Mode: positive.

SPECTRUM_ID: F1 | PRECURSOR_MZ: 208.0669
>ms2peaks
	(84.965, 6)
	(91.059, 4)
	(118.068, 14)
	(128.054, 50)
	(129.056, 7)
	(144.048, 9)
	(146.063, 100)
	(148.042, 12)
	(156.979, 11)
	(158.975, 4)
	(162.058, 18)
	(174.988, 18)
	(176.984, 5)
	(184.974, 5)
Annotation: Likely formula C7H13NO4S ([M+H]+, ion C7H14NO4S+). A better scan would help confirm this. Confidence 0.71. Retention 96 s.

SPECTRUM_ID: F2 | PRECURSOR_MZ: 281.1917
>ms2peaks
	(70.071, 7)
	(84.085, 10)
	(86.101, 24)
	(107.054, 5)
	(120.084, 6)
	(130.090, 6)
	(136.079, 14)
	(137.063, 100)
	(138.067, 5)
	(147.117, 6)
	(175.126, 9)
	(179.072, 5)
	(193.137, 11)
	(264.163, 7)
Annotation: Tentative formulas, best first: C12H29N2O3S+ (61% of fragment height). Retention 168 s.

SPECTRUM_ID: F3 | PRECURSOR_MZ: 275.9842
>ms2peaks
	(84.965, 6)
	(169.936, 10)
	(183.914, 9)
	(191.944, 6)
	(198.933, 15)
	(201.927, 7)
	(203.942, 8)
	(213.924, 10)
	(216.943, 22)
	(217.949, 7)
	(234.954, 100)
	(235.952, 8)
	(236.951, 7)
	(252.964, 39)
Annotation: Reads as inorganic or metal-containing ion. Confidence 0.80. Retention 14 s.

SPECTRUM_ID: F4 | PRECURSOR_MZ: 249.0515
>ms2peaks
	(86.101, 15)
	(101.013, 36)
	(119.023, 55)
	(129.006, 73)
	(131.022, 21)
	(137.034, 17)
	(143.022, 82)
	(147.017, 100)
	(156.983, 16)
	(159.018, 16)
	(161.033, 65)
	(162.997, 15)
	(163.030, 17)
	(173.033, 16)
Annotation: Reads as calcium adduct ion (CaC11H14N2Cl+). Confidence 0.58. Retention 23 s.

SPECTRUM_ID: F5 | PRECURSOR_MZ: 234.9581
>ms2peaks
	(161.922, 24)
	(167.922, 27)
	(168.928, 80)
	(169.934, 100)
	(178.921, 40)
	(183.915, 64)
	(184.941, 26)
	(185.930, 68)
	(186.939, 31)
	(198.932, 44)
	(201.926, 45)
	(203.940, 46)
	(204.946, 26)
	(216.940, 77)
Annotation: Reads as inorganic or metal-containing ion. Confidence 0.80. Retention 11 s.

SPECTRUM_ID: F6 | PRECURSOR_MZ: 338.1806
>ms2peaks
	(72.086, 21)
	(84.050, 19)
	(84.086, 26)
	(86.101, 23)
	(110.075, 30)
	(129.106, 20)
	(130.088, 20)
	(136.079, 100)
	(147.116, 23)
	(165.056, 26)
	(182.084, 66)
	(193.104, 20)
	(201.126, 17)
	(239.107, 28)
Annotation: Unassigned. Retention 167 s.

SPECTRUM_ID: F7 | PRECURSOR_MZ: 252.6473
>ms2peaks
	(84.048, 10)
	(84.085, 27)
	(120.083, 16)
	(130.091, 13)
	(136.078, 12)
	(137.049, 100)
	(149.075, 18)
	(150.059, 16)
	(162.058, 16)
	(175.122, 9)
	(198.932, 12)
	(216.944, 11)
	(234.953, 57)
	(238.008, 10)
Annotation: Reads as inorganic or metal-containing ion. A better scan would help confirm this. Confidence 0.76. Retention 60 s.

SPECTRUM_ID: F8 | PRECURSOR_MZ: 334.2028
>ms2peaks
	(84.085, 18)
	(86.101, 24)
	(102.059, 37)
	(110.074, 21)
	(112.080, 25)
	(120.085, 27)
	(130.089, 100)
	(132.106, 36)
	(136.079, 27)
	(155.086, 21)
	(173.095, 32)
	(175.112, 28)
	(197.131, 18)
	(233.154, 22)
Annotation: Tentative composition C16H32NO4S+. This spectrum alone may not be enough to confirm it. Much of the strong signal is not assigned to this ion. Retention 162 s.

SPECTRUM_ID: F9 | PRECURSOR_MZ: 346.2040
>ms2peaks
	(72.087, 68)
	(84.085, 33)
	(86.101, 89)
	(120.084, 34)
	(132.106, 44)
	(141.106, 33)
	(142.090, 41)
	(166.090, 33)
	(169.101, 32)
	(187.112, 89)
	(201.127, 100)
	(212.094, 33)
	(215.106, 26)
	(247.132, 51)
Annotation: Unassigned. Retention 189 s.

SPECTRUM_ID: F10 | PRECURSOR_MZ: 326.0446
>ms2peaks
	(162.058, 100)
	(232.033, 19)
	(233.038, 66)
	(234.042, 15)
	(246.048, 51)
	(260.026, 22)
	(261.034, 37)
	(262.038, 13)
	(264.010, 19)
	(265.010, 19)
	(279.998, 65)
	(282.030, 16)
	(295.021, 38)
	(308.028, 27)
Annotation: Reads as metal adduct ion. Confidence 0.56. Retention 174 s.

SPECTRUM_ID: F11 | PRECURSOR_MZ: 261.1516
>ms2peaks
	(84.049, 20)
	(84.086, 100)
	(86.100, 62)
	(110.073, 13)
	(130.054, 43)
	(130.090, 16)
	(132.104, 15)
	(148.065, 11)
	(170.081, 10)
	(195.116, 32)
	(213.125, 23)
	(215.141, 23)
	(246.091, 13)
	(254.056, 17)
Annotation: Not annotated. Retention 42 s.

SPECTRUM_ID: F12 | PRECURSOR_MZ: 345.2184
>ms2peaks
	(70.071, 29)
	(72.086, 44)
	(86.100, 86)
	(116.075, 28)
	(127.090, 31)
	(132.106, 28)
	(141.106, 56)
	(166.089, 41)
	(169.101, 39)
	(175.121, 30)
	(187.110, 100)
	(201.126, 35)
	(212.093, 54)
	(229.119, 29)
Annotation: Tentative composition C15H29N4O5+. A better scan would help confirm this. Much of the strong signal is not assigned to this ion. Retention 188 s.

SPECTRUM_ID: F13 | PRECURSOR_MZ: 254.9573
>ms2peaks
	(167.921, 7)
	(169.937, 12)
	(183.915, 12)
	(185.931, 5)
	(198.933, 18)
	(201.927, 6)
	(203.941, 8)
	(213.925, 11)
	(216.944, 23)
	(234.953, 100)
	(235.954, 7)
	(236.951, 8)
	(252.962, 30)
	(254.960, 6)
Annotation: Reads as inorganic or metal-containing ion. Confidence 0.80. Retention 7 s.

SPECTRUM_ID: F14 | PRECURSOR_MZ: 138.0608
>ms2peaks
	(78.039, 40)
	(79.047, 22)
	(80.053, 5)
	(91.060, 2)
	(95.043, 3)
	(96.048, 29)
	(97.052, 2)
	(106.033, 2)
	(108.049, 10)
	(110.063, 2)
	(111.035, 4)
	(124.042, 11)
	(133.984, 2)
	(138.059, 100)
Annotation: Neutral losses: CH2O to 108.049, C2H4O2 to 78.039. Retention 157 s.

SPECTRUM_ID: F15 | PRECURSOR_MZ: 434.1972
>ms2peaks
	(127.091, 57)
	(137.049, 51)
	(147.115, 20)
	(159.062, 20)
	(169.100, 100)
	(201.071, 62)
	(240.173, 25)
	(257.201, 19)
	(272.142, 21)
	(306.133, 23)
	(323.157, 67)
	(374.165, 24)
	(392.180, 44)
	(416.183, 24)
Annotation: Neutral losses: C6H10O5 to 272.142. Retention 52 s.

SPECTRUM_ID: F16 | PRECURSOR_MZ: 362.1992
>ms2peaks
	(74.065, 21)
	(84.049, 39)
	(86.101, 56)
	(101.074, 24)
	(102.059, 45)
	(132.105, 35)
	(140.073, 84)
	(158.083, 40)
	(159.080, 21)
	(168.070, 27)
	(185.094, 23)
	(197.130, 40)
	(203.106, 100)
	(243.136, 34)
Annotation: No confident match or formula. Retention 166 s.

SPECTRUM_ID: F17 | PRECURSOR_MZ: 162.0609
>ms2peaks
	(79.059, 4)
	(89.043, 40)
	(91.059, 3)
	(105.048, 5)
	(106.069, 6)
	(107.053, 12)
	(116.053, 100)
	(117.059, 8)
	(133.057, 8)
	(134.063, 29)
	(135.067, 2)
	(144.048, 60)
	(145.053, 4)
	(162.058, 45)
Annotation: Likely formula C6H11NO2S ([M+H]+, ion C6H12NO2S+). Confidence 0.83. Retention 171 s.

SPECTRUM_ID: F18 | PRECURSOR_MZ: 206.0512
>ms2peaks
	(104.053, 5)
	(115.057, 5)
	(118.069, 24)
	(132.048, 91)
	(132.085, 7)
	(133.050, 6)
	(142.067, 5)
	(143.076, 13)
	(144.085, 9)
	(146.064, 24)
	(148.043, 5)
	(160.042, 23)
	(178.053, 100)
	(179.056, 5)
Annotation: Likely formula C7H11NO4S ([M+H]+, ion C7H12NO4S+). A better scan would help confirm this. Confidence 0.73. Retention 159 s.

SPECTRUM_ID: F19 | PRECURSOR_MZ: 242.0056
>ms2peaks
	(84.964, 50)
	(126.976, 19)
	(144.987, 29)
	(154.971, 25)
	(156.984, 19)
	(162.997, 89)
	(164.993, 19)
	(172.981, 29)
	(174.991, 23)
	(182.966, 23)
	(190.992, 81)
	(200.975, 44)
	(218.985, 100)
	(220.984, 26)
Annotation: Reads as inorganic or metal-containing ion. Confidence 0.80. Retention 21 s.

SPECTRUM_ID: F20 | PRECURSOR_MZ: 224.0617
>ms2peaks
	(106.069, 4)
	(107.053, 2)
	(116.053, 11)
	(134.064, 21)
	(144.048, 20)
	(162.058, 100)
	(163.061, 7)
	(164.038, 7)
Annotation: Tentative formulas, best first: C7H14NO5S+ (89% of fragment height). Retention 57 s.

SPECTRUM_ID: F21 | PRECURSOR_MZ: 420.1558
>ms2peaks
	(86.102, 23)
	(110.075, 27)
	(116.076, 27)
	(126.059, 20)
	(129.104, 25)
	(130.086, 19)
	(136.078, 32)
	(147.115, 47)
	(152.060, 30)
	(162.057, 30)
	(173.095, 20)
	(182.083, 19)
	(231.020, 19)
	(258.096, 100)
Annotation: Tentative formulas, best first: C21H21F3N3O3+ (86% of fragment height); C20H23FN3O6+ (86% of fragment height). Top candidate: [M+H]+ of C21H20F3N3O3. Retention 42 s.

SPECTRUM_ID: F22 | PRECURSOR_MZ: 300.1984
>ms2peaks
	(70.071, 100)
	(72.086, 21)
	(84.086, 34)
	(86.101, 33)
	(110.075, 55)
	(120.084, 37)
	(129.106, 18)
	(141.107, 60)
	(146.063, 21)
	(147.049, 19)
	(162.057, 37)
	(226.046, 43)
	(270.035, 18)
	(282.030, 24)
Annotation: Not annotated. Retention 176 s.

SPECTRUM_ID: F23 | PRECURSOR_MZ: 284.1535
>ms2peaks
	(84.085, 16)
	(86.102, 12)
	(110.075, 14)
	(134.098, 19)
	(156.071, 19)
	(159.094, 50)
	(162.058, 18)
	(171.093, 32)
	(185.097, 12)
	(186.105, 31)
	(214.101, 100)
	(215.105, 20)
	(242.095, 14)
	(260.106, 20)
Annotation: Tentative formulas, best first: C14H23ClN3O+ (47% of fragment height). Retention 177 s.

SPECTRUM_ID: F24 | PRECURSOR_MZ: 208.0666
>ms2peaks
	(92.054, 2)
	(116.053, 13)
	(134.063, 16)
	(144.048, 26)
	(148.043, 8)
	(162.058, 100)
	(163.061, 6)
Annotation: Tentative composition C7H14NO4S+. This ion alone may not settle the call. Confidence 0.69. Retention 170 s.

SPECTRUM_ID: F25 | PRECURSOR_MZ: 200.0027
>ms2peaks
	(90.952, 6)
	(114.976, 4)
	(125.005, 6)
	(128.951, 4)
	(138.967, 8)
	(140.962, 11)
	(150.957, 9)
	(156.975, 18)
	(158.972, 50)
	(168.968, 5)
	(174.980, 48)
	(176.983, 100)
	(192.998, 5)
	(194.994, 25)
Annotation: Reads as inorganic or metal-containing ion. Confidence 0.80. Retention 4 s.

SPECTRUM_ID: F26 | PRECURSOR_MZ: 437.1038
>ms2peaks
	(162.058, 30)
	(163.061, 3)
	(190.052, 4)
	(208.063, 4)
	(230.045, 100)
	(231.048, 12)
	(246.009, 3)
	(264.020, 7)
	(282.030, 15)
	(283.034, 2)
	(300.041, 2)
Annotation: Tentative formulas, best first: C19H21N2O8S+ (97% of fragment height). Retention 173 s.

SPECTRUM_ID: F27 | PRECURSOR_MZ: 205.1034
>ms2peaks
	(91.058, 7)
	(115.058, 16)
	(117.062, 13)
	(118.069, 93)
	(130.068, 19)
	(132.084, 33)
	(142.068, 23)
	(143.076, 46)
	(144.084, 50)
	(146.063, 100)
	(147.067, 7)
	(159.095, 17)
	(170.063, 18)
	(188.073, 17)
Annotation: Tentative formulas, best first: C8H17N2O2S+ (83% of fragment height). Top candidate: [M+H]+ of C8H16N2O2S. Retention 126 s.

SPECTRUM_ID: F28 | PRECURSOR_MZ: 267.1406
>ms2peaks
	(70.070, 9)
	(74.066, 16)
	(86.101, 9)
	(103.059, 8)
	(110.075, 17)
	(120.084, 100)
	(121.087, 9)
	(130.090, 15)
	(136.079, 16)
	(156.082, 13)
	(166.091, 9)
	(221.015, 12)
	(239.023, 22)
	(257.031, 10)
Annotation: Tentative composition C18H19O2+. This spectrum alone may not be enough to confirm it. Much of the strong signal is not assigned to this ion. Retention 152 s.

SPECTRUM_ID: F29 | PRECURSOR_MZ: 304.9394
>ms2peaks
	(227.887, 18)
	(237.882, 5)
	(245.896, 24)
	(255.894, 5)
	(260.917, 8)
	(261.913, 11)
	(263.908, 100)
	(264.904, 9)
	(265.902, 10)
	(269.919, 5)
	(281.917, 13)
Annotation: Reads as inorganic or metal-containing ion. Confidence 0.80. Retention 12 s.

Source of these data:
Organism or sample type: Mus musculus
Mass spectrometer: impact
Method: LC-MS C18 positive ESI, maXis Impact
Infection phase: post
Health: healthy
Treatment: uninfected control
Extract: 50% methanol
Time: day 7 post-infection
Material: feces
Latitude and longitude as deposited: 32.84 N, 117.26 W
